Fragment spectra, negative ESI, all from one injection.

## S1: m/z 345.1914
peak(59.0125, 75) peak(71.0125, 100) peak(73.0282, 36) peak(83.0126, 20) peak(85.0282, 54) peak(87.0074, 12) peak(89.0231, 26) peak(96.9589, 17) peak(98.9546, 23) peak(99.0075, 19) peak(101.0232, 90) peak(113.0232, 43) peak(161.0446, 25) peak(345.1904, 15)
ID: Ion formula probably C17H29O7-. This spectrum alone may not be enough to confirm it. CE 27.5.

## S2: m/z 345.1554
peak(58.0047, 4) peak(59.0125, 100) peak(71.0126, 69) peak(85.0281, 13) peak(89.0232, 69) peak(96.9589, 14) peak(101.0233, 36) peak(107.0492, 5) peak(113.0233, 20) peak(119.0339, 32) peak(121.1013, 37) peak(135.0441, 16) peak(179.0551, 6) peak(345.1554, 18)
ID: Ion formula probably C16H25O8-. This spectrum alone may not be enough to confirm it. CE 27.5.

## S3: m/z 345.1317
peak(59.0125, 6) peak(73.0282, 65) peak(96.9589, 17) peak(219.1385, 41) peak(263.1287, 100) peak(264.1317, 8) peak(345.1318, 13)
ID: No confident match or formula. CE 27.5.

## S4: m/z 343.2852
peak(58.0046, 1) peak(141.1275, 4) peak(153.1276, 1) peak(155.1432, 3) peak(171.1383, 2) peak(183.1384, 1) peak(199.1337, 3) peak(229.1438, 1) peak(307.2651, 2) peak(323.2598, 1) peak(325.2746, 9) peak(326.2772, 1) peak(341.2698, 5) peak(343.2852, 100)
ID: Mass differences fit H2O to 325.2746, 2 H2O to 307.2651. CE 27.5.

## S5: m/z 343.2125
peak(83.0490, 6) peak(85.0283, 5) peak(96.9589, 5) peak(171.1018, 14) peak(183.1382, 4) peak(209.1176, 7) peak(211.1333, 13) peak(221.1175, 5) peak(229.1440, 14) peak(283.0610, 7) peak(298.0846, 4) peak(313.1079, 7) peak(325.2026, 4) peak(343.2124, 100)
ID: The ion at 171.1018 would be the monomer if this is a proton-bound dimer. Mass differences fit H2O to 325.2026. CE 27.5.

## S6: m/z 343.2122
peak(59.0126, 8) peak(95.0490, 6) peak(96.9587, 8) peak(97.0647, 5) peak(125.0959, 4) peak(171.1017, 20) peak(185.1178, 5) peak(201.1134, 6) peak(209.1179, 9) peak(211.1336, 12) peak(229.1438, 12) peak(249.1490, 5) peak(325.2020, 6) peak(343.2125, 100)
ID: The ion at 171.1017 would be the monomer if this is a proton-bound dimer. Mass differences fit H2O to 325.2020. CE 27.5.

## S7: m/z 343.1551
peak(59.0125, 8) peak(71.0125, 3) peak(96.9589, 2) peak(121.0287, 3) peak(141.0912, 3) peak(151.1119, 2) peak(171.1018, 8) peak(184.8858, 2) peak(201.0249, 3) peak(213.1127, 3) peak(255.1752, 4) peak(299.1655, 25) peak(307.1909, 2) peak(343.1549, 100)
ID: C20H23O5-; most likely C20H24O5 as [M-H]-. No structure assigned. CE 27.5.

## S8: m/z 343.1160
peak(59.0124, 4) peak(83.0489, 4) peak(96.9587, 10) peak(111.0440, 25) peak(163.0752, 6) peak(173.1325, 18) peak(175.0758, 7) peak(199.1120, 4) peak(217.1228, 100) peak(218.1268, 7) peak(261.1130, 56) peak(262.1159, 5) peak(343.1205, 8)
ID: Ion formula probably C19H19O6-. CE 27.5.

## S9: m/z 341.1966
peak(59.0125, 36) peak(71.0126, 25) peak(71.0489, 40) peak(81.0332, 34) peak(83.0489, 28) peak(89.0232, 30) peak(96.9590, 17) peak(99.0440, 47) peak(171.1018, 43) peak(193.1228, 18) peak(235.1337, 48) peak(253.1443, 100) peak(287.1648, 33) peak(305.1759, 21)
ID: Mass differences fit 2 H2O to 305.1759, 3 H2O to 287.1648. CE 27.5.

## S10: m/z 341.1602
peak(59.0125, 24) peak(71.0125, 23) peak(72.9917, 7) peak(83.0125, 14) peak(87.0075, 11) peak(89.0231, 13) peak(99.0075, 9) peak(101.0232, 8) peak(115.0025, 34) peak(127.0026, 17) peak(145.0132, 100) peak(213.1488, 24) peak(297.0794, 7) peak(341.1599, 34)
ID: Ion formula probably C17H25O7-. CE 27.5.

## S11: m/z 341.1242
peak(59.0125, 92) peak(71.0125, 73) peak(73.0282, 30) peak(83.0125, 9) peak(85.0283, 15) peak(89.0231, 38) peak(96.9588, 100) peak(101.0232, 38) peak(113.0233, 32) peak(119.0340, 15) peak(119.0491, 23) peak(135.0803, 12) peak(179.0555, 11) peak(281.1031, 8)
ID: Ion formula probably C16H21O8-. This spectrum alone may not be enough to confirm it. CE 27.5.

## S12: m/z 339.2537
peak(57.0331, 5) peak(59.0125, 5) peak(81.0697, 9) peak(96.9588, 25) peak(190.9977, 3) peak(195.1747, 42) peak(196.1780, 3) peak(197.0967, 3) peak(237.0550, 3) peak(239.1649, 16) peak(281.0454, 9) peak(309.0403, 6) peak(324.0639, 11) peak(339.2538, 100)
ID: Ion formula probably C20H35O4-. CE 27.5.

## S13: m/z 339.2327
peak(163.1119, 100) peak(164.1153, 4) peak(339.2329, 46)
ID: [M-H]- of C23H32O2; best candidate, uncertain: 2,2`-Methylenebis(6-tert-butyl-p-cresol), Cc1cc(Cc2cc(C)cc(C(C)(C)C)c2O)c(O)c(C(C)(C)C)c1. CE 27.5.

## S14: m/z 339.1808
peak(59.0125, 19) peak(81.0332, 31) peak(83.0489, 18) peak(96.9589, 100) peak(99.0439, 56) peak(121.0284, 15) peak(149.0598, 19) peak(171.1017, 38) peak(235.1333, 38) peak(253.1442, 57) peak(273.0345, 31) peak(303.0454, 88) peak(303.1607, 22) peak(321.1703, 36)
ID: Mass differences fit H2O to 321.1703, 2 H2O to 303.1607. CE 27.5.

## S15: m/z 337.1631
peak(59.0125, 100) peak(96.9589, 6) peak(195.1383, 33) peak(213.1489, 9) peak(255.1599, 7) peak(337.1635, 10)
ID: No confident match or formula. CE 27.5.

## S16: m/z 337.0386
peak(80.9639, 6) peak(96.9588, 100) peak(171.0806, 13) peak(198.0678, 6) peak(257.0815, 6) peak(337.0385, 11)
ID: C15H13O7S-; most likely C15H14O7S as [M-H]-. No structure assigned. CE 27.5.

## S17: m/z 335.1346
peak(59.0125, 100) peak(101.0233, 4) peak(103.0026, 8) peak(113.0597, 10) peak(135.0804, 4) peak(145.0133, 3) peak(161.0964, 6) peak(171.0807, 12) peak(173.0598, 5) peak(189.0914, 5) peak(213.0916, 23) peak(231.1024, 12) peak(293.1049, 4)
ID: C14H23O9-; most likely C14H24O9 as [M-H]-. No structure assigned. CE 27.5.

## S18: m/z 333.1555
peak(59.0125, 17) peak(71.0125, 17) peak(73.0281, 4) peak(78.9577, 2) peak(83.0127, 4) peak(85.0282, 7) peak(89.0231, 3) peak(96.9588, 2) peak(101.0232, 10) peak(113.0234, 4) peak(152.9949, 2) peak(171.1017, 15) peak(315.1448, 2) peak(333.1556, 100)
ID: Ion formula probably C15H25O8-. This spectrum alone may not be enough to confirm it. CE 27.5.

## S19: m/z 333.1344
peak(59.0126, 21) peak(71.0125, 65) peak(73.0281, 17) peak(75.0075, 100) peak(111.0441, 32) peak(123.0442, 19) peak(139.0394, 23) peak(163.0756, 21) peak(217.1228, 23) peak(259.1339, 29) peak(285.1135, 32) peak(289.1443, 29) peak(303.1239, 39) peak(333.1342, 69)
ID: The ion is C18H21O6-. CE 27.5.

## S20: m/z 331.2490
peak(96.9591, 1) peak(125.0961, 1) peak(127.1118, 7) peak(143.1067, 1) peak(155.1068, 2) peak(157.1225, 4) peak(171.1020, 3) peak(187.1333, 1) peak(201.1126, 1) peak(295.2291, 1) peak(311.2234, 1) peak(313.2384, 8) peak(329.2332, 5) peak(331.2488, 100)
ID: Mass differences fit H2O to 313.2384, 2 H2O to 295.2291. CE 27.5.

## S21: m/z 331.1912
peak(69.4861, 2) peak(301.1806, 38) [C19H25O3- loss of CH2O] peak(302.1839, 4) peak(331.1911, 100) [C20H27O4- (precursor)]
ID: Ion formula probably C20H27O4-. Class: Prenol lipids. CE 27.5.

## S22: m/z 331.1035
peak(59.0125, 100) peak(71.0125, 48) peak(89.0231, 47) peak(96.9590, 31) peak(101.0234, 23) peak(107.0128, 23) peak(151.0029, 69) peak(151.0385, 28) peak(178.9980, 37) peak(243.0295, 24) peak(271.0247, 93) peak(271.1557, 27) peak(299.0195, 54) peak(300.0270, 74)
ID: Ion formula probably C14H19O9-. CE 27.5.

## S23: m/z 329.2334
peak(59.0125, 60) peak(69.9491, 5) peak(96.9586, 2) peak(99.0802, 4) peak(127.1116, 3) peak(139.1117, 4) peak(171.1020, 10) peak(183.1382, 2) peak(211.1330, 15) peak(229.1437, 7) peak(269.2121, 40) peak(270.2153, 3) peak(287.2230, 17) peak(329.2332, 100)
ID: Mass differences fit C2H2O to 287.2230, C2H4O2 to 269.2121. CE 27.5.

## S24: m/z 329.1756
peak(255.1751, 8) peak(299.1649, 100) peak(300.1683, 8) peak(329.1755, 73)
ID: C20H25O4-; most likely C20H26O4 as [M-H]-. No structure assigned. CE 27.5.

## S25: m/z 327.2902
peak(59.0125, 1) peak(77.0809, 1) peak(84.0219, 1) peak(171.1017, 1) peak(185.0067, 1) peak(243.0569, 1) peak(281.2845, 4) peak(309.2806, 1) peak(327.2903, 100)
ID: Mass differences fit H2O to 309.2806, CH2O2 to 281.2845. CE 27.5.

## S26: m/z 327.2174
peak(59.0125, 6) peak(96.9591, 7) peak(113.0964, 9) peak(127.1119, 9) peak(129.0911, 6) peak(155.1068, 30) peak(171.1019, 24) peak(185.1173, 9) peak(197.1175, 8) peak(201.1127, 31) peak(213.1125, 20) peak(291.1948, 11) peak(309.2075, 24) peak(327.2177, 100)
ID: Mass differences fit H2O to 309.2075. CE 27.5.

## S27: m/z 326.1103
peak(59.0125, 9) peak(71.0628, 4) peak(107.0349, 4) peak(134.0462, 100) [C4H8NO4-]
ID: [M+CH3COO]- of C10H13N5O4, probably Adenosine, Nc1ncnc2c1ncn2C1OC(CO)C(O)C1O. Class: Purine nucleosides. CE 27.5.
Possible structures for C10H13N5O4 [M+CH3COO]- (probability): 71% Adenosine, Nc1ncnc2c1ncn2C1OC(CO)C(O)C1O | 29% not listed

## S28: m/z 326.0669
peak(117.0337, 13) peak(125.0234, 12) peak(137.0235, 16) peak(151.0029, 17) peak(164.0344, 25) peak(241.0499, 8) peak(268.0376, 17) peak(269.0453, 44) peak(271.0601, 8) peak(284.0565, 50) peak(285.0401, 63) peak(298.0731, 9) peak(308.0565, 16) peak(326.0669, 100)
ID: C17H12NO6-; most likely C17H13NO6 as [M-H]-. No structure assigned. CE 27.5.

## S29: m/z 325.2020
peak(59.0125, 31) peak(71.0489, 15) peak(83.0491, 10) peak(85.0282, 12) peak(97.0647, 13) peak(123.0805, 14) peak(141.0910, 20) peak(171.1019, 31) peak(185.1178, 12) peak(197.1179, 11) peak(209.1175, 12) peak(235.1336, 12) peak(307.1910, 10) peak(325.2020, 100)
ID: No confident match or formula. CE 27.5.

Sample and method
Species named by the depositors: Taraxacum mongolicum
Acquired on: Q Exactive
Project: Reference metabolome of Taraxacum mongolicum, several tissues, redundant spectra removed
